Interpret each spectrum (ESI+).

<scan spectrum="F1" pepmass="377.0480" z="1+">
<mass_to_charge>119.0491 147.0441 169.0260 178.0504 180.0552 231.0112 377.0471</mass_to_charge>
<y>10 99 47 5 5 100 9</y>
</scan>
[M+Na]+ of C15H14O10; best candidate, uncertain: O=C(O)CC(O)(C(=O)O)C(OC(=O)C=Cc1ccc(O)cc1)C(=O)O. Estimated probability 0.61. Elutes at 118 s.
Peak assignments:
- 119.0491 C8H7O+
- 147.0441 C9H7O2+
- 169.0260 C9H6NaO2+
- 231.0112 C6H8NaO8+
- 377.0471 C15H14NaO10+ precursor
Ranked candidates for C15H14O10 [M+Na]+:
- O=C(O)CC(O)(C(=O)O)C(OC(=O)C=Cc1ccc(O)cc1)C(=O)O: 61%
- something else: 39%

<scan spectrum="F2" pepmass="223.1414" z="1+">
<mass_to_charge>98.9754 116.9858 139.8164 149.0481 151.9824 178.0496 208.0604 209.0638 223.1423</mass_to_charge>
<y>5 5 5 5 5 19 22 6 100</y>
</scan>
Best ion formula, uncertain: C10H20N2NaO2+. This ion alone may not settle the call. Elutes at 120 s.

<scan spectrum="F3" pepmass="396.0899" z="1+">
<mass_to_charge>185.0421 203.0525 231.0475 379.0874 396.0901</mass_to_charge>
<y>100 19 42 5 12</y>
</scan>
Likely DIMBOA + O-Hex, COc1ccc2c(c1)OC(OC1OC(CO)C(O)C(O)C1O)C(=O)N2O or a close isomer (C15H19NO10, [M+Na]+). Estimated probability 0.86. Elutes at 122 s.
Peak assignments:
- 185.0421 C6H10NaO5+
- 203.0525 C6H12NaO6+
- 231.0475 C7H12NaO7+
- 396.0901 C15H19NNaO10+ precursor
Ranked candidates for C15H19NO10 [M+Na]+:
- DIMBOA + O-Hex, COc1ccc2c(c1)OC(OC1OC(CO)C(O)C(O)C1O)C(=O)N2O: 86%
- something else: 14%

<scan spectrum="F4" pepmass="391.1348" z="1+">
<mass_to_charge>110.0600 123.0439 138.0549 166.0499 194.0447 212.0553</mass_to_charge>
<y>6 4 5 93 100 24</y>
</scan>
Likely DIMBOA + O-Hex, COc1ccc2c(c1)OC(OC1OC(CO)C(O)C(O)C1O)C(=O)N2O or a close isomer (C15H19NO10, [M+NH4]+). Likely class: Organooxygen compounds. Estimated probability 0.90. Elutes at 122 s.
Peak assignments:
- 110.0600 C6H8NO+
- 123.0439 C7H7O2+
- 138.0549 C7H8NO2+
- 166.0499 C8H8NO3+
- 194.0447 C9H8NO4+
- 212.0553 C9H10NO5+
Ranked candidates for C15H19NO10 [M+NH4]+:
- DIMBOA + O-Hex, COc1ccc2c(c1)OC(OC1OC(CO)C(O)C(O)C1O)C(=O)N2O: 90%
- something else: 10%

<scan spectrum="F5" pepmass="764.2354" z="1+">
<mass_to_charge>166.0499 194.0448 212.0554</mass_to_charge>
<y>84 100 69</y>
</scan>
[2M+NH4]+ of C15H19NO10; a weak lead is DIMBOA + O-Hex, COc1ccc2c(c1)OC(OC1OC(CO)C(O)C(O)C1O)C(=O)N2O or something close to it. This ion alone may not settle the call. Estimated probability 0.52. Elutes at 122 s.
Peak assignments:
- 166.0499 C8H8NO3+
- 194.0448 C9H8NO4+
- 212.0554 C9H10NO5+

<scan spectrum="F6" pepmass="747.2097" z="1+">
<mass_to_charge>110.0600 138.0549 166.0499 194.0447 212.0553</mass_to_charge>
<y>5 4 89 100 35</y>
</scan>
Best ion formula, uncertain: C30H39N2O20+. Likely class: Organooxygen compounds. Estimated probability 0.88. Elutes at 123 s.
Peak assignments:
- 110.0600 C6H8NO+
- 138.0549 C7H8NO2+
- 166.0499 C8H8NO3+
- 194.0447 C9H8NO4+
- 212.0553 C9H10NO5+
Ranked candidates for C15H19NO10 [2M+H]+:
- DIMBOA + O-Hex, COc1ccc2c(c1)OC(OC1OC(CO)C(O)C(O)C1O)C(=O)N2O: 30%
- something else: 70%

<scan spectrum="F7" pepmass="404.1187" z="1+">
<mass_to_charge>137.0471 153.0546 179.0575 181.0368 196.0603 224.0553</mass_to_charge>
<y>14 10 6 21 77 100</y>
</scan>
[M+H]+ of C16H21NO11; a weak lead is COc1ccc2c(c1OC)OC(OC1OC(CO)C(O)C(O)C1O)C(=O)N2O or something close to it. Likely class: Organooxygen compounds. Estimated probability 0.58. Elutes at 123 s.
Peak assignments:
- 137.0471 C7H7NO2+•
- 153.0546 C8H9O3+
- 181.0368 C8H7NO4+•
- 196.0603 C9H10NO4+
- 224.0553 C10H10NO5+
Ranked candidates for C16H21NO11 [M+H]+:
- COc1ccc2c(c1OC)OC(OC1OC(CO)C(O)C(O)C1O)C(=O)N2O: 58%
- COc1cc2c(cc1OC)N(O)C(=O)C(OC1OC(CO)C(O)C(O)C1O)O2 (in silico): 3%
- something else: 39%

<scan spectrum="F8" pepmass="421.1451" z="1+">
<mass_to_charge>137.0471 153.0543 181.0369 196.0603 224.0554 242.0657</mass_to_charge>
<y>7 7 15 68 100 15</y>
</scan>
Likely COc1ccc2c(c1OC)OC(OC1OC(CO)C(O)C(O)C1O)C(=O)N2O or a close isomer (C16H21NO11, [M+NH4]+). Likely class: Organooxygen compounds. Estimated probability 0.72. Elutes at 123 s.
Peak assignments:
- 153.0543 C8H9O3+
- 181.0369 C8H7NO4+•
- 196.0603 C9H10NO4+
- 224.0554 C10H10NO5+
- 242.0657 C10H12NO6+
Ranked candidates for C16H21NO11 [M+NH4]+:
- COc1ccc2c(c1OC)OC(OC1OC(CO)C(O)C(O)C1O)C(=O)N2O: 72%
- something else: 28%

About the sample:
Organism: Zea mays
Acquired on: Q-Exactive
Preparation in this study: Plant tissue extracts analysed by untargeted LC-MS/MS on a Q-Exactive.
Sample: material: root; time: time point T4; treatment: uninoculated control
Dataset: Corn Time Laps II
